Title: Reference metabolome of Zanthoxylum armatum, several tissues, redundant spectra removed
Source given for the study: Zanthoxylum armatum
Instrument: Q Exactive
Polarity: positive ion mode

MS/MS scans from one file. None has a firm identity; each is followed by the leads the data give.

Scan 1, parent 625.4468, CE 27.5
55.019  19 C3H3O+
55.055  25 C4H7+
67.055  54 C5H7+
69.071  51 C5H9+
79.055  41 C6H7+
81.071  60 C6H9+
91.055  42 C7H7+
93.071  43 C7H9+
95.086  36 C7H11+
97.065  24 C6H9O+
105.070  54 C8H9+
107.086  24 C8H11+
109.102  12 C8H13+
117.070  21 C9H9+
119.086  41 C9H11+
121.102  16 C9H13+
129.070  16 C10H9+
131.086  28 C10H11+
133.101  26 C10H13+
143.086  19 C11H11+
145.101  33 C11H13+
147.117  18 C11H15+
155.086  12 C12H11+
157.101  19 C12H13+
159.117  25 C12H15+
161.133  12 C12H17+
169.101  15 C13H13+
171.117  17 C13H15+
173.133  13 C13H17+
185.132  14 C14H17+
259.206  16 C18H27O+
275.201  28 C18H27O2+
333.243  15 C21H33O3+
349.237  21
607.437  58 C39H59O5+ (loss of H2O)
625.447  100 C39H61O6+ (precursor)
Interpretation: Ion formula probably C39H61O6+. Estimated probability 0.81.

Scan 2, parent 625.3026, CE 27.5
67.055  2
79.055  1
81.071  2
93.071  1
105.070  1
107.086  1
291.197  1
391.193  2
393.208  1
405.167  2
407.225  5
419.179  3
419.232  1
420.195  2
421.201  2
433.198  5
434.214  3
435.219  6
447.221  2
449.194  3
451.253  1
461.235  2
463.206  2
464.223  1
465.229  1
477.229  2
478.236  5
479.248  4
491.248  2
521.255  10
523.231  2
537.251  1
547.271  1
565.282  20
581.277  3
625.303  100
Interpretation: Precursor loses C2H4O2 to 565.282. Low-mass fragments fit 107.086 C8H11+, 105.070 C8H9+, 93.071 C7H9+, 81.071 C6H9+, 79.055 C6H7+. No confident formula. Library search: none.

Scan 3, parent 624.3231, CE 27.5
67.055  7 C5H7+
72.082  13 C4H10N+
79.055  12 C6H7+
81.071  9 C6H9+
83.050  5 C5H7O+
91.055  14 C7H7+
93.071  9 C7H9+
95.050  4 C6H7O+
95.086  5 C7H11+
97.065  20 C6H9O+
105.070  12 C8H9+
107.050  7 C7H7O+
107.086  11 C8H11+
117.070  5 C9H9+
119.086  7 C9H11+
131.086  5 C10H11+
133.065  7 C9H9O+
133.101  7 C10H13+
137.096  4 C9H13O+
147.117  13 C11H15+
175.112  5 C12H15O+
246.186  4 C16H24NO+
264.196  18 C16H26NO2+
282.207  54 C16H28NO3+
300.217  100 C16H30NO4+
Interpretation: Ion formula probably C28H50NO14+. Estimated probability 0.59.

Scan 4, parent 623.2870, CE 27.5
67.055  2 C5H7+
79.073  1
160.963  1
162.172  1
387.164  1 C28H21NO+•
389.181  1
400.025  1
403.196  2
405.208  2
419.226  3 C30H29NO+•
431.186  3 C27H27O5+
433.198  5
435.212  1 C34H27+
443.186  2
444.196  3 C31H26NO2+
445.203  3
446.209  2 C26H28N3O4+
447.218  4
448.225  1 C26H30N3O4+
458.210  5
459.219  6
460.230  4
463.211  2
476.224  2 C32H30NO3+
517.225  2 C32H29N4O3+
518.233  3 C34H32NO4+
521.217  2
533.254  8
540.053  1
545.252  2 C31H35N3O6+•
546.261  1 C31H36N3O6+ (loss of C5H3N)
563.265  5 C34H35N4O4+ (loss of C2H4O2)
578.608  1
605.277  11 C36H37N4O5+ (loss of H2O)
623.287  100 C36H39N4O6+ (precursor)
Interpretation: Ion formula probably C36H39N4O6+. Estimated probability 0.63.

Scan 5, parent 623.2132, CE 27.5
81.034  4 C5H5O+
83.050  15 C5H7O+
105.070  4 C8H9+
111.044  8 C6H7O2+
115.054  4 C9H7+
122.037  5
131.049  4 C9H7O+
133.065  5 C9H9O+
137.060  100 C8H9O2+
143.049  4 C10H7O+
151.039  30 C8H7O3+
161.060  13 C10H9O2+
175.076  6 C11H11O2+
205.086  5 C12H13O3+
247.058  4
299.128  6 C18H19O4+
327.123  9 C19H19O5+
357.134  19 C20H21O6+
Interpretation: Ion formula probably C33H35O12+. Estimated probability 0.78.

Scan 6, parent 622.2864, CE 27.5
57.071  21 C4H9+
69.034  5 C4H5O+
81.034  9 C5H5O+
85.029  4 C4H5O2+
85.065  5 C5H9O+
91.055  5 C7H7+
97.029  7 C5H5O2+
105.070  6 C8H9+
109.029  4 C6H5O2+
122.037  6
127.039  6 C6H7O3+
133.065  6 C9H9O+
137.060  100 C8H9O2+
149.060  4 C9H9O2+
161.060  16 C10H9O2+
175.076  30 C11H11O2+
187.075  9 C12H11O2+
191.086  7 C15H11+
219.081  9 C16H11O+
229.107  14 C11H17O5+
247.076  5 C17H11O2+
247.118  5 C11H19O6+
251.107  17 C17H15O2+
279.102  14 C18H15O3+
291.102  5 C19H15O3+
311.128  38 C19H19O4+
323.128  14 C20H19O4+
341.139  8 C20H21O5+
Interpretation: Ion formula probably C31H44NO12+. Estimated probability 0.59.

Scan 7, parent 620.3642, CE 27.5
55.019  20 C3H3O+
55.055  14 C4H7+
57.034  14 C3H5O+
67.055  44 C5H7+
69.034  65 C4H5O+
69.071  18 C5H9+
79.055  36 C6H7+
81.034  32 C5H5O+
81.071  46 C6H9+
85.029  100 C4H5O2+
91.055  31 C7H7+
93.071  50 C7H9+
95.050  11 C6H7O+
95.086  31 C7H11+
97.029  36 C5H5O2+
99.044  14 C5H7O2+
105.071  28 C8H9+
107.086  25 C8H11+
109.029  13 C6H5O2+
109.102  19 C8H13+
117.070  17 C9H9+
119.086  24 C9H11+
121.101  22 C9H13+
127.039  56 C6H7O3+
131.086  25 C10H11+
133.102  23 C10H13+
135.117  13 C10H15+
145.049  24 C6H9O4+
145.102  19 C11H13+
147.117  16 C11H15+
159.117  12 C12H15+
261.222  12 C18H29O+
369.243  33
387.254  39
405.263  45
423.273  15
Interpretation: Tentatively CCC=CCC=CCC=CCCCCCCCC(=O)OCC1OC(CO)(OC2OC(CO)C(O)C(O)C2O)C(O)C1O or a related isomer (C30H50O12, [M+NH4]+). Estimated probability 0.51.
Ranked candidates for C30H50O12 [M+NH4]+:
- CCC=CCC=CCC=CCCCCCCCC(=O)OCC1OC(CO)(OC2OC(CO)C(O)C(O)C2O)C(O)C1O 0.07
- CCC=CCC=CCC=CCCCCCCCC(=O)OCC1OC(OC2(CO)OC(CO)C(O)C2O)C(O)C(O)C1O 0.07
- CCC=CCC=CCC=CCCCCCCCC(=O)OCC1(OC2OC(CO)C(O)C(O)C2O)OC(CO)C(O)C1O 0.07
- not listed 0.79

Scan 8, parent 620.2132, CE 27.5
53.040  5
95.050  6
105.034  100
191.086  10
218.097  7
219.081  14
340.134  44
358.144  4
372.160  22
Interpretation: Formula candidates: C33H34NO11+ 0.57. If C33H34NO11+: fragment formulas: 372.160 C24H22NO3+, 358.144 C23H20NO3+, 340.134 C23H18NO2+, 219.081 C16H11O+, 218.097 C16H12N+, 191.086 C15H11+, 105.034 C7H5O+, 95.050 C6H7O+, 53.040 C4H5+. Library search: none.

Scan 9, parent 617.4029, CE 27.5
55.055  1 C4H7+
57.034  1 C3H5O+
67.055  3 C5H7+
69.071  1 C5H9+
79.055  2 C6H7+
81.071  4 C6H9+
91.055  1 C7H7+
93.071  2 C7H9+
95.086  3 C7H11+
105.070  1 C8H9+
107.086  1 C8H11+
109.102  1 C8H13+
119.086  1 C9H11+
121.102  1 C9H13+
131.086  1 C10H11+
133.102  1 C10H13+
135.117  1 C10H15+
145.101  1 C11H13+
175.112  1 C12H15O+
221.154  1 C14H21O2+
222.159  1
233.115  1 C12H18NaO3+
283.152  12 C13H24NaO5+
335.257  1 C19H36NaO3+
339.178  4 C16H28NaO6+
617.403  100 C34H58NaO8+ (precursor)
Interpretation: C34H58NaO8+; most likely C34H58O8 as [M+Na]+. No structure assigned. Estimated probability 0.78.

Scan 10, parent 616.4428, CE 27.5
55.055  44 C4H7+
57.034  18 C3H5O+
67.055  100 C5H7+
69.071  23 C5H9+
70.101  7
79.055  27 C6H7+
81.071  64 C6H9+
83.050  5 C5H7O+
83.086  21 C6H11+
85.029  14 C4H5O2+
87.045  7 C4H7O2+
91.055  19 C7H7+
93.071  24 C7H9+
95.086  45 C7H11+
97.065  6 C6H9O+
97.102  26 C7H13+
105.071  13 C8H9+
107.086  23 C8H11+
109.102  52 C8H13+
119.086  12 C9H11+
121.102  12 C9H13+
123.117  6 C9H15+
125.096  27 C8H13O+
133.101  10 C10H13+
135.117  5 C10H15+
145.101  7 C11H13+
147.117  5 C11H15+
149.132  5 C11H17+
173.118  15 C9H17O3+
199.133  14 C11H19O3+
229.144  49 C12H21O4+
301.165  13 C15H25O6+
337.274  89 C21H37O3+
479.374  12 C29H51O5+
491.375  16 C30H51O5+
616.435  9
Interpretation: C33H62NO9+; most likely C33H58O9 as [M+NH4]+. No structure assigned. Estimated probability 0.76.

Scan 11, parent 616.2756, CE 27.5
67.055  6 C5H7+
72.082  6 C4H10N+
79.055  12 C6H7+
91.055  8 C7H7+
105.070  13 C8H9+
107.086  5 C8H11+
131.086  4 C10H11+
145.101  8 C11H13+
147.117  4 C11H15+
161.060  10 C10H9O2+
173.024  5
173.096  5 C12H13O+
187.039  100 C11H7O3+
239.070  5 C15H11O3+
380.223  9 C24H30NO3+
406.202  41 C25H28NO4+
424.212  34 C25H30NO5+
598.265  13 C32H40NO10+ (loss of H2O)
Interpretation: Ion formula probably C32H42NO11+. Estimated probability 0.63.

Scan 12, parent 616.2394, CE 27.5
70.066  6 C4H8N+
80.050  3 C5H6N+
106.066  4 C7H8N+
108.081  5 C7H10N+
137.060  12 C8H9O2+
161.060  5 C10H9O2+
199.076  3 C13H11O2+
203.086  2 C16H11+
219.081  3 C16H11O+
231.081  3 C17H11O+
247.076  3 C17H11O2+
248.084  2 C17H12O2+•
249.092  2 C17H13O2+
259.075  2 C18H11O2+
261.092  3 C18H13O2+
263.107  3 C18H15O2+
265.086  3 C17H13O3+
275.071  2 C18H11O3+
276.078  2 C18H12O3+•
277.087  4 C18H13O3+
289.086  8 C19H13O3+
290.094  2
291.101  7
293.081  4 C18H13O4+
295.133  2
297.113  2 C18H17O4+
306.089  2
308.104  7 C19H16O4+•
309.113  2 C19H17O4+
321.113  9 C20H17O4+
323.128  2 C20H19O4+
424.176  9 C24H26NO6+
436.176  23 C25H26NO6+
454.186  8 C25H28NO7+
598.229  2 C31H36NO11+ (loss of H2O)
616.239  100 C31H38NO12+ (precursor)
Interpretation: C31H38NO12+; most likely C31H37NO12 as [M+H]+. No structure assigned. Estimated probability 0.80.

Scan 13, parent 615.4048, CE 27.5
67.055  25 C5H7+
69.071  49 C5H9+
79.055  22 C6H7+
81.071  95 C6H9+
83.086  21 C6H11+
91.055  20 C7H7+
93.071  29 C7H9+
95.086  91 C7H11+
105.070  20 C8H9+
107.086  19 C8H11+
109.102  51 C8H13+
119.086  19 C9H11+
121.101  22 C9H13+
123.117  51 C9H15+
131.050  19 C9H7O+
135.117  17 C10H15+
137.060  56 C8H9O2+
137.133  48 C10H17+
149.132  16 C11H17+
151.076  19 C9H11O2+
159.080  19
163.075  20 C10H11O2+
175.076  32 C11H11O2+
189.091  25 C12H13O2+
191.107  27 C12H15O2+
201.091  34 C13H13O2+
219.102  28 C13H15O3+
284.104  26 C17H16O4+•
297.112  20 C18H17O4+
337.143  18
355.154  100 C21H23O5+
473.269  16 C31H37O4+
491.278  19
542.338  23
597.394  96 C40H53O4+ (loss of H2O)
615.408  54 C40H55O5+ (precursor)
Interpretation: Ion formula probably C40H55O5+. Estimated probability 0.60.

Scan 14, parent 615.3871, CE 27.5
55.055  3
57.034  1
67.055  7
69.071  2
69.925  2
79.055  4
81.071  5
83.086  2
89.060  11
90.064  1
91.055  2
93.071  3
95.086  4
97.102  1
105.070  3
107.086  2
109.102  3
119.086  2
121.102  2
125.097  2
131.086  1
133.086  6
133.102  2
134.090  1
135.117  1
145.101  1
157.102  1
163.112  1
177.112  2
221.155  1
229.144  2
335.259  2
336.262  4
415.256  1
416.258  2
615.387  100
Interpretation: Low-mass fragments fit 163.112 C11H15O+, 157.102 C12H13+, 145.101 C11H13+, 135.117 C10H15+, 133.102 C10H13+, 133.086 C6H13O3+, 131.086 C10H11+, 125.097 C8H13O+, 121.102 C9H13+, 119.086 C9H11+, 109.102 C8H13+, 107.086 C8H11+, 105.070 C8H9+, 97.102 C7H13+, 95.086 C7H11+, 93.071 C7H9+, 91.055 C7H7+, 89.060 C4H9O2+, 83.086 C6H11+, 79.055 C6H7+, 69.071 C5H9+. Commonly read as 133.086 (polyethylene glycol unit), 91.055 (benzyl or tropylium), 89.060 (polyethylene glycol unit), though other structures fit. No confident formula. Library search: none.

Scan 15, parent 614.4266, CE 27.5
55.055  33 C4H7+
57.034  26 C3H5O+
67.055  100 C5H7+
69.071  12 C5H9+
79.055  49 C6H7+
81.034  9 C5H5O+
81.071  59 C6H9+
83.086  15 C6H11+
85.029  19 C4H5O2+
87.045  14 C4H7O2+
89.060  43
91.055  29 C7H7+
93.071  42 C7H9+
95.086  43 C7H11+
97.102  19 C7H13+
105.071  24 C8H9+
107.086  35 C8H11+
109.102  51 C8H13+
119.086  17 C9H11+
121.102  24 C9H13+
125.096  20 C8H13O+
131.086  9 C10H11+
133.086  30
133.102  12 C10H13+
145.101  14 C11H13+
149.133  8 C11H17+
163.113  8 C11H15O+
173.118  11 C9H17O3+
177.113  12
199.133  10 C11H19O3+
229.144  29 C12H21O4+
301.165  14 C15H25O6+
335.259  73 C21H35O3+
415.253  16
477.357  12 C29H49O5+
489.357  8 C30H49O5+
Interpretation: Ion formula probably C33H60NO9+. Estimated probability 0.59.

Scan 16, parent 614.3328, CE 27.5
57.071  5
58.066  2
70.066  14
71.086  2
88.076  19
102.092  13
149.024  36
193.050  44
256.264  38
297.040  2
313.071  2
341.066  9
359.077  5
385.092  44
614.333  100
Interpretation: Formula candidates: C34H48NO9+ 0.69. If C34H48NO9+: fragments: 385.092 C20H17O8+, 359.077 C18H15O8+, 341.066 C18H13O7+, 313.071 C17H13O6+, 297.040 C16H9O6+, 256.264 C16H34NO+, 193.050 C10H9O4+, 149.024 C8H5O3+, 71.086 C5H11+, 57.071 C4H9+. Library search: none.
